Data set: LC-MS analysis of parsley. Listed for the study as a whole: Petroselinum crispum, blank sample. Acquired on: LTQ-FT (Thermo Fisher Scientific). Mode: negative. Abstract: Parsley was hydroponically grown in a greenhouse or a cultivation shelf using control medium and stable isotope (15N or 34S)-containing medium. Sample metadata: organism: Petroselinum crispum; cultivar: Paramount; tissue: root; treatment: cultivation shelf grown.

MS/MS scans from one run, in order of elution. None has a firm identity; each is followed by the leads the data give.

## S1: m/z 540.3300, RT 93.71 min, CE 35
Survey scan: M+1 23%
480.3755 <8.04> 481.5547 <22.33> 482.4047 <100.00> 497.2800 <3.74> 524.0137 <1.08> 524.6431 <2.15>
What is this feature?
Tentative composition C25H51NO9P-. A better scan would help confirm this. Much of the strong signal is not assigned to this ion.

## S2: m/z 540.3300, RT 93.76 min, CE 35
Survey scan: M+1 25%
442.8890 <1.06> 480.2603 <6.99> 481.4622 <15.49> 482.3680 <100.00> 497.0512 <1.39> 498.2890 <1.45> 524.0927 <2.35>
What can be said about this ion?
Tentative composition C25H51NO9P-. Another ion of the same compound would help confirm this. Much of the strong signal is not assigned to this ion.

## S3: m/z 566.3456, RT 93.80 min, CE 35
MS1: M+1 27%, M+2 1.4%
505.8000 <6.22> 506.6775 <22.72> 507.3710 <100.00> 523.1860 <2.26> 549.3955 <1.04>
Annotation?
Tentative composition C27H53NO9P-. A better scan would help confirm this. Much of the strong signal is not assigned to this ion.

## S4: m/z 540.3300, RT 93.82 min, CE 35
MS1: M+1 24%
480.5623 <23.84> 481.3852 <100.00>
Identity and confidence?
Tentative composition C25H51NO9P-. Another ion of the same compound would help confirm this. Much of the strong signal is not assigned to this ion.

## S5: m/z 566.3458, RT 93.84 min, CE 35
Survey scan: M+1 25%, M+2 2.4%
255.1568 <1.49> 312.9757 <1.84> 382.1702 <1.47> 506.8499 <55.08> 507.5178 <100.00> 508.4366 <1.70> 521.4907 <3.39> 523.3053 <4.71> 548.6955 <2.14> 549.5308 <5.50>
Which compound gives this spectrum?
Tentative composition C27H53NO9P-. Much of the strong signal is not assigned to this ion.

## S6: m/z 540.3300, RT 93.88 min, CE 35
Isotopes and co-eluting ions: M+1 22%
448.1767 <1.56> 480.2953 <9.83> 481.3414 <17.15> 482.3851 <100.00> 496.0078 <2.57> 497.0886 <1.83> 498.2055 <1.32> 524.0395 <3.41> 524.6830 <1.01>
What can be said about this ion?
Tentative composition C25H51NO9P-. A better scan would help confirm this. Much of the strong signal is not assigned to this ion.

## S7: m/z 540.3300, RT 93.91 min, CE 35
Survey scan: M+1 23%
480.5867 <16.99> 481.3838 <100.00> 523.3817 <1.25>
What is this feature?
Tentative composition C25H51NO9P-. A better scan would help confirm this. Much of the strong signal is not assigned to this ion.

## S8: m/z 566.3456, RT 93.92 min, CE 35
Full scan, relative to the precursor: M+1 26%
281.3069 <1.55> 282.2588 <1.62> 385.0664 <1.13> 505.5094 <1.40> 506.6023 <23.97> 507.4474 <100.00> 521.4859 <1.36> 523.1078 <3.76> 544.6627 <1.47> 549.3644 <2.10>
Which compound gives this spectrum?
The ion is C27H53NO9P-. A better scan would help confirm this. Much of the strong signal is not assigned to this ion.

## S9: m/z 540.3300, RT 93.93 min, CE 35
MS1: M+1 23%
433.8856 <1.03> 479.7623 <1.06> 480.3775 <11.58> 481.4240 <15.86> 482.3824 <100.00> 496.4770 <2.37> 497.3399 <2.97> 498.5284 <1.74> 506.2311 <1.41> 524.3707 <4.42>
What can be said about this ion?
Tentative composition C25H51NO9P-. A better scan would help confirm this. Much of the strong signal is not assigned to this ion.

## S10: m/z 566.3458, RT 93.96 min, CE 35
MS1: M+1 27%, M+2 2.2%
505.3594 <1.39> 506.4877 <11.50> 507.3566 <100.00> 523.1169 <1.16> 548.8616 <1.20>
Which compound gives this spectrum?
The ion is C27H53NO9P-. A better scan would help confirm this.

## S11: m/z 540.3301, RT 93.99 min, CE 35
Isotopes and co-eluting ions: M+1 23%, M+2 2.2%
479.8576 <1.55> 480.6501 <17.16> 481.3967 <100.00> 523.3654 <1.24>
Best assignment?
Tentative composition C25H51NO9P-. A better scan would help confirm this. Much of the strong signal is not assigned to this ion.

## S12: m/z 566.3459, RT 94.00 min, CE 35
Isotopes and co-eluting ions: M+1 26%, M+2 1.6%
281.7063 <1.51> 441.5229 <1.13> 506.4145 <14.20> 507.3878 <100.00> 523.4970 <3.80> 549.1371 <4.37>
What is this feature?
The ion is C27H53NO9P-. A better scan would help confirm this. Much of the strong signal is not assigned to this ion.

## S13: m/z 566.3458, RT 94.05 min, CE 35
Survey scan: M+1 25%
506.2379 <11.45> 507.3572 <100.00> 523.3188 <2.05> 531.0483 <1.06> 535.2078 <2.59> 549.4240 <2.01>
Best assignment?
Tentative composition C27H53NO9P-. A better scan would help confirm this.

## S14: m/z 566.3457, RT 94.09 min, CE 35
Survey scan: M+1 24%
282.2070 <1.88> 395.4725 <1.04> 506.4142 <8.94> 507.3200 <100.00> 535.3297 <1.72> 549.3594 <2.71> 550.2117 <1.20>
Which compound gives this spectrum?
Tentative composition C27H53NO9P-. A better scan would help confirm this. Much of the strong signal is not assigned to this ion.

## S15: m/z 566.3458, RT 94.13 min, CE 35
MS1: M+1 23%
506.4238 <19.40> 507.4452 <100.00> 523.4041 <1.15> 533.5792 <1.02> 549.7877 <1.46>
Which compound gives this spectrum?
Tentative composition C27H53NO9P-. A better scan would help confirm this. Much of the strong signal is not assigned to this ion.

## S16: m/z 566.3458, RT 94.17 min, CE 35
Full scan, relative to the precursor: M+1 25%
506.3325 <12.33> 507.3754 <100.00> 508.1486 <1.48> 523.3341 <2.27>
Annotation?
Tentative composition C27H53NO9P-.

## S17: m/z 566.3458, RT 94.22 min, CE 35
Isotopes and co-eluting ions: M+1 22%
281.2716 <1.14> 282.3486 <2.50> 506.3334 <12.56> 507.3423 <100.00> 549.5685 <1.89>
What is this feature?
Tentative composition C27H53NO9P-.

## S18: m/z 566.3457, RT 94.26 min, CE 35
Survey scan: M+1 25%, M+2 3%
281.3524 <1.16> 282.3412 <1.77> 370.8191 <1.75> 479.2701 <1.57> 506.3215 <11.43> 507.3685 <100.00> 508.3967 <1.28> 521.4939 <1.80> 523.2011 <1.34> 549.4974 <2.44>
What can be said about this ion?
Tentative composition C27H53NO9P-. A better scan would help confirm this. Much of the strong signal is not assigned to this ion.

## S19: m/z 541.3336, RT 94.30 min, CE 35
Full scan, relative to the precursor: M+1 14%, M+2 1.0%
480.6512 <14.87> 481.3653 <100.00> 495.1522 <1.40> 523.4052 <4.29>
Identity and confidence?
Tentative composition C25H51NO9P-. What was isolated is the M+1 isotope of that ion.

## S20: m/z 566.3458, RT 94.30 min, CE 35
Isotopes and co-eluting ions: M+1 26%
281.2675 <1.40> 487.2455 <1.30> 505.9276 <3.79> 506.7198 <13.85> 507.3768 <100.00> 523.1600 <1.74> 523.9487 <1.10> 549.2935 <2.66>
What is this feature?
Tentative composition C27H53NO9P-. A better scan would help confirm this.

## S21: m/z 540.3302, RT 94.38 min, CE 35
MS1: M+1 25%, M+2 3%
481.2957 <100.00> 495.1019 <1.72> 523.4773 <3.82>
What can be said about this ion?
Tentative composition C25H51NO9P-. Confidence 0.83.
Assigned peaks: 481.2957 C23H46O8P-

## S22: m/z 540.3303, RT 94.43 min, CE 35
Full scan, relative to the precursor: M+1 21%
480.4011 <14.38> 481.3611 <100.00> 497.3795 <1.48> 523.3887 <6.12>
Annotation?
Tentative composition C25H51NO9P-.

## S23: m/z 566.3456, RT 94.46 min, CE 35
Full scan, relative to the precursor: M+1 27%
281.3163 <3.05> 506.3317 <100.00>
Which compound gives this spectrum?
Tentative composition C27H53NO9P-. A better scan would help confirm this.

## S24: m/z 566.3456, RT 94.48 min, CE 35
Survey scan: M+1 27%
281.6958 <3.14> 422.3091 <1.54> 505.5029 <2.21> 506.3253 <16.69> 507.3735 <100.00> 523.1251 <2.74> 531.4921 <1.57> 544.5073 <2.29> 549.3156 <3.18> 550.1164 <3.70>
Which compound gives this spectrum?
Tentative composition C27H53NO9P-. A better scan would help confirm this.

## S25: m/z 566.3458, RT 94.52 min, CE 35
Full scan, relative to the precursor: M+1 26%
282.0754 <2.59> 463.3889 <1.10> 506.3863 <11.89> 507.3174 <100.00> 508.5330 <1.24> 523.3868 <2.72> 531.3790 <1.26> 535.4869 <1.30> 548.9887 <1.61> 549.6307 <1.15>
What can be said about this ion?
Tentative composition C27H53NO9P-. A better scan would help confirm this. Much of the strong signal is not assigned to this ion.

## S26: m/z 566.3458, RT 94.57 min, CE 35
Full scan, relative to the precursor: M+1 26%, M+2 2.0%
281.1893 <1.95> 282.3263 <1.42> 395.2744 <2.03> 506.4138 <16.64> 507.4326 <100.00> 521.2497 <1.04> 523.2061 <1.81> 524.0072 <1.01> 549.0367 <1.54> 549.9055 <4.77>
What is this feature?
Tentative composition C27H53NO9P-. A better scan would help confirm this. Much of the strong signal is not assigned to this ion.

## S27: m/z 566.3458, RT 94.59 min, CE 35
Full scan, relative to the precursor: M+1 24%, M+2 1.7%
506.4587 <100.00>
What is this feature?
Tentative composition C27H53NO9P-. A better scan would help confirm this. Much of the strong signal is not assigned to this ion.

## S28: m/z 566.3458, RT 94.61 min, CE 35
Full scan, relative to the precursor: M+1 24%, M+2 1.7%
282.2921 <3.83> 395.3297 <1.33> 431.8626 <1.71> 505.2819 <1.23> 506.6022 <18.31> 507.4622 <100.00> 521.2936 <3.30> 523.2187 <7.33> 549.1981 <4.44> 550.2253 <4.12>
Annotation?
Tentative composition C27H53NO9P-. A better scan would help confirm this. Much of the strong signal is not assigned to this ion.

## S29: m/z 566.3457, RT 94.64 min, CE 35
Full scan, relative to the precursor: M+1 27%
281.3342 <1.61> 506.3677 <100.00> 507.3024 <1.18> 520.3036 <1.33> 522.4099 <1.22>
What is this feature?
Tentative composition C27H53NO9P-. A better scan would help confirm this.

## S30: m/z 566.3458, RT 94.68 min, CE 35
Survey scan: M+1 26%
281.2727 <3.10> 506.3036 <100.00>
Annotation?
Tentative composition C27H53NO9P-. Likely class: Glycerophospholipids. Confidence 0.71.

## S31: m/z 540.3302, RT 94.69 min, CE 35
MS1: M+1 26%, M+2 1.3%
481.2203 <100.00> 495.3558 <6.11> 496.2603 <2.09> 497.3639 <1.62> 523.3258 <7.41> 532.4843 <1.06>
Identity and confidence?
Tentative composition C25H51NO9P-. Much of the strong signal is not assigned to this ion.

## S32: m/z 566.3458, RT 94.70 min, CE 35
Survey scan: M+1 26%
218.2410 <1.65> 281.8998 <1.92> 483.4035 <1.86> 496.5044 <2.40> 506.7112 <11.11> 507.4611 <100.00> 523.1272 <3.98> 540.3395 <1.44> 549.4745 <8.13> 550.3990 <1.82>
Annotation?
Tentative composition C27H53NO9P-. A better scan would help confirm this. Much of the strong signal is not assigned to this ion.

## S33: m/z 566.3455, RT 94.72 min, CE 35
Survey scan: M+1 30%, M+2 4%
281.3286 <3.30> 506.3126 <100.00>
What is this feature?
Tentative composition C27H53NO9P-. A better scan would help confirm this. Much of the strong signal is not assigned to this ion.

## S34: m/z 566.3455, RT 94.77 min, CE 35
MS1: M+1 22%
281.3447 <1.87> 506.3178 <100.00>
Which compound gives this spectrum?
Tentative composition C27H53NO9P-. A better scan would help confirm this. Much of the strong signal is not assigned to this ion.
